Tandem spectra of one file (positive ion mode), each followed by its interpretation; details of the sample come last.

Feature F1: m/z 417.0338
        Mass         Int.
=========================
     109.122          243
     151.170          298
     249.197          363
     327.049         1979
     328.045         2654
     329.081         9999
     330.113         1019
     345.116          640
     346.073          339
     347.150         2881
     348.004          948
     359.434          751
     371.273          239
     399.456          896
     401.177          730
Likely inorganic or metal-containing ion. A better scan would help confirm this. Estimated probability 0.78. Observed at 3321 s.

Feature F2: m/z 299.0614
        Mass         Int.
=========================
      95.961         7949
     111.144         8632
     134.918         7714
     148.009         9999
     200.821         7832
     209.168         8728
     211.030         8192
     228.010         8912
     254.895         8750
Tentative composition C12H16N2O3PS+. A better scan would help confirm this. Observed at 3322 s.

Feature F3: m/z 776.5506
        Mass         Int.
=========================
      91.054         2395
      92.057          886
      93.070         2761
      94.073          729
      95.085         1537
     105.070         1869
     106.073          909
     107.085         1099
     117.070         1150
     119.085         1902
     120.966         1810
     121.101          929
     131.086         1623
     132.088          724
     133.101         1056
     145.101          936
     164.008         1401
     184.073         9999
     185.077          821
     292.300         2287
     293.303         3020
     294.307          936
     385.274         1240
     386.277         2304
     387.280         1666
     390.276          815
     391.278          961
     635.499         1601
Tentative composition C45H77NO7P+. The selected precursor is its M+2 isotope peak. Estimated probability 0.59. Observed at 3328 s.

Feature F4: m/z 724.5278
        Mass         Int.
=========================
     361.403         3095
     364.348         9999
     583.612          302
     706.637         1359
The ion is C41H75NO7P+. A better scan would help confirm this. Much of the strong signal is not assigned to this ion. Observed at 3331 s.

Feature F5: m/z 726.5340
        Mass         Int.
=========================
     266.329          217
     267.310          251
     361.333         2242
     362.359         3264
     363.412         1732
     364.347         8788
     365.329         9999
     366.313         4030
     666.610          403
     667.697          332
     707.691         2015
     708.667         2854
Tentative composition C41H75NO7P+. The selected precursor is its M+2 isotope peak. Observed at 3337 s.

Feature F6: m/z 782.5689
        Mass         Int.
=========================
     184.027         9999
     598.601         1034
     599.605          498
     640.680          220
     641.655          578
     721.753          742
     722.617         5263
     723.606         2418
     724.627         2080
The ion is C44H81NO8P+. A better scan would help confirm this. Observed at 3338 s.

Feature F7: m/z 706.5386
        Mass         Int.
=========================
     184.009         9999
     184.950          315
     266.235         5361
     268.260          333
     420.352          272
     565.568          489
Tentative composition C38H77NO8P+. A better scan would help confirm this. Observed at 3340 s.

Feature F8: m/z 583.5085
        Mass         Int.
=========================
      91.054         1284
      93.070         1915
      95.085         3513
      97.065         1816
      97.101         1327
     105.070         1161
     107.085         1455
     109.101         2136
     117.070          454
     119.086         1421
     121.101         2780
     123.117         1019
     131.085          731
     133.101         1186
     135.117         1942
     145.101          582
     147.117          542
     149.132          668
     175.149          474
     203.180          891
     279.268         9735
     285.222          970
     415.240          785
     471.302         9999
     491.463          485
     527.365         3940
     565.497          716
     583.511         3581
Low-mass fragments fit 135.117 C10H15+, 121.101 C9H13+, 109.101 C8H13+, 95.085 C7H11+, 93.070 C7H9+. No formula scored well. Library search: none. Observed at 3342 s.

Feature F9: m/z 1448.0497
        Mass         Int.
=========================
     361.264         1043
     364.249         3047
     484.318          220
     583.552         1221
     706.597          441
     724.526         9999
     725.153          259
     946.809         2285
The ion is C82H149N2O14P2+. Another ion of the same compound would help confirm this. Much of the strong signal is not assigned to this ion. Observed at 3343 s.

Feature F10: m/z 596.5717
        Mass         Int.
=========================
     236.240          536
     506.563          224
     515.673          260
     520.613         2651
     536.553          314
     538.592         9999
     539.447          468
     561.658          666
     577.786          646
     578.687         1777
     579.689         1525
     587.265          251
Likely inorganic or metal-containing ion. Estimated probability 0.65. Observed at 3349 s.

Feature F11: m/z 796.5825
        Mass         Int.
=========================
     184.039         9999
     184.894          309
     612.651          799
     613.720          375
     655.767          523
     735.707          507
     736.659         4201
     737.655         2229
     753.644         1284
Tentative composition C45H83NO8P+. Observed at 3352 s.

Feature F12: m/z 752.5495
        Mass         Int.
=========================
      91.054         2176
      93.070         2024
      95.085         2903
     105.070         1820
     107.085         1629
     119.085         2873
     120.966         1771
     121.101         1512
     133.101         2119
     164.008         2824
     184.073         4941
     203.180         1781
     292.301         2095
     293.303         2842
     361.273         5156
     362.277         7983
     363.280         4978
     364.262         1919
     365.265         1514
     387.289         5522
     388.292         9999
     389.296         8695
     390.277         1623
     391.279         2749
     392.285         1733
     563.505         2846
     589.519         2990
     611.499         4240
Tentative composition C43H77NO7P+. The selected precursor is its M+2 isotope peak. Estimated probability 0.61. Observed at 3356 s.

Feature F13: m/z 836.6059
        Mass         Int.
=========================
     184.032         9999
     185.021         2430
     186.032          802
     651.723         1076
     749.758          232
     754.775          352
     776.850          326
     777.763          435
Tentative composition C48H85NO8P+. The selected precursor is its M+2 isotope peak. Observed at 3363 s.

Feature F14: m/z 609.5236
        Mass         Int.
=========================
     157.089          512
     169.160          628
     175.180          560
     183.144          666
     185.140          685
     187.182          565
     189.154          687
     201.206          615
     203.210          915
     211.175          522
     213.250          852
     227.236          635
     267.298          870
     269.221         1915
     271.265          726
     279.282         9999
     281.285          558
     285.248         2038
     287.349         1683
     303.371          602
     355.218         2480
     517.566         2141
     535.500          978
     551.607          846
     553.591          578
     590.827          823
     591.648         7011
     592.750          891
Tentative composition C41H69O3+. Much of the strong signal is not assigned to this ion. Observed at 3364 s.

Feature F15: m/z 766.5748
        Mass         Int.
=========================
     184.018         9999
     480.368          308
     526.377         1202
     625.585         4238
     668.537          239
Tentative composition C44H81NO7P+. A better scan would help confirm this. Much of the strong signal is not assigned to this ion. Observed at 3368 s.

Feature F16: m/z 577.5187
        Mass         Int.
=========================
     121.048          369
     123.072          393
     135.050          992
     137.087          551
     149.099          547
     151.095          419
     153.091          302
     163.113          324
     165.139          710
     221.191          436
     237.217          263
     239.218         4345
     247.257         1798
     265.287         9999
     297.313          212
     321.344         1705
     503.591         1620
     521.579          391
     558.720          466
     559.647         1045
The ion is C37H69O4+. A better scan would help confirm this. Observed at 3386 s.

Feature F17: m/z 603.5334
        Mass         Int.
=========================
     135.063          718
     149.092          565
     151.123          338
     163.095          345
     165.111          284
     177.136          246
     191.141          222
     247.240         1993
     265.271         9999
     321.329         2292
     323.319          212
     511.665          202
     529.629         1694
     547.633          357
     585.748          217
The ion is C39H71O4+. A better scan would help confirm this. Much of the strong signal is not assigned to this ion. Observed at 3409 s.

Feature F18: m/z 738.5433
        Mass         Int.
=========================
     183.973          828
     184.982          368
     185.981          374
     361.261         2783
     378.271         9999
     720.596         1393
The ion is C42H77NO7P+. Observed at 3412 s.

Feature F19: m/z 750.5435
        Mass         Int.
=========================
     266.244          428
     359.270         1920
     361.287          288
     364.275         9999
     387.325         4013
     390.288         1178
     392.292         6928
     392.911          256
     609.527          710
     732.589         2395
Fragments: 392.292 C20H43NO4P+, 387.325 C26H43O2+. Tentative composition C43H77NO7P+. Estimated probability 0.78. Observed at 3425 s.

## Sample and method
Species: Homo sapiens
MS platform: LTQ Orbitrap Velos
Preparation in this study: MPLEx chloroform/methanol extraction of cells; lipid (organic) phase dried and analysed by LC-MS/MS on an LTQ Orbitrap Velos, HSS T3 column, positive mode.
Sample metadata: method: lipidomics LC-MS/MS, positive mode, HSS T3, LTQ Orbitrap Velos; treatment: icMERS-CoV infection; material: primary lung fibroblasts; time: 36 h
Study: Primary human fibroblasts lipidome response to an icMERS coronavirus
